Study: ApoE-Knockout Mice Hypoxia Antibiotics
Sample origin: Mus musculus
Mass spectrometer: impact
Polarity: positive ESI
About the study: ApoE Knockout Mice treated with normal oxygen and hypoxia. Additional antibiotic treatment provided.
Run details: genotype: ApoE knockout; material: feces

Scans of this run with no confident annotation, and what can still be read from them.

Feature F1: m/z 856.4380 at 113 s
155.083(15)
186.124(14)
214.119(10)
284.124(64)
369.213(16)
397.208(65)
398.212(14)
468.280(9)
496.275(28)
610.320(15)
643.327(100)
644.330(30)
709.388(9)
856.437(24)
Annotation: Ion C37H62N9O14+, likely [M+H]+ of C37H61N9O14; structure open. Class: Carboxylic acids and derivatives.
Assigned peaks: 186.124 C8H16N3O2+ | 214.119 C9H16N3O3+ | 856.437 C37H62N9O14+ (precursor)
Ranked candidates for C37H61N9O14 [M+H]+: CCC(C)C(NC(=O)C(CCC(=O)O)NC(=O)CNC(=O)C1CCCN1C(=O)C(NC(=O)C(N)CC(N)=O)C(C)C)C(=O)NC(C(=O)NC(CCC(=O)O)C(=O)O)C(C)C (in silico) (7%) | CC(C)CC(NC(=O)C(CCC(=O)O)NC(=O)CNC(=O)C1CCCN1C(=O)C(NC(=O)C(N)CC(N)=O)C(C)C)C(=O)NC(C(=O)NC(CCC(=O)O)C(=O)O)C(C)C (in silico) (4%) | not listed (89%)

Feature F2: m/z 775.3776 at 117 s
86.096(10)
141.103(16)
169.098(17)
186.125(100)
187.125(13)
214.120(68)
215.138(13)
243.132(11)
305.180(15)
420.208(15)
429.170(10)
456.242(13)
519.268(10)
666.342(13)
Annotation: Fragments with one fitting formula: 141.103 C7H13N2O+, 86.096 C5H12N+. Formula: undetermined. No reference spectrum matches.

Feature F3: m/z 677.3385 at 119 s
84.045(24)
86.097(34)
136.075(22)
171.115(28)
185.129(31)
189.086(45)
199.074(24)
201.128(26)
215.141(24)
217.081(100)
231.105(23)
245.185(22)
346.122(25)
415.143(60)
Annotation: Ion C28H49N6O13+, likely [M+H]+ of C28H48N6O13; structure open. This scan alone may not settle the call.
Assigned peaks: 84.045 C4H6NO+ | 86.097 C5H12N+ | 136.075 C8H10NO+ | 185.129 C9H17N2O2+ | 189.086 C7H13N2O4+ | 201.128 C14H17O+ | 215.141 C10H19N2O3+ | 217.081 C6H11N5O4+•
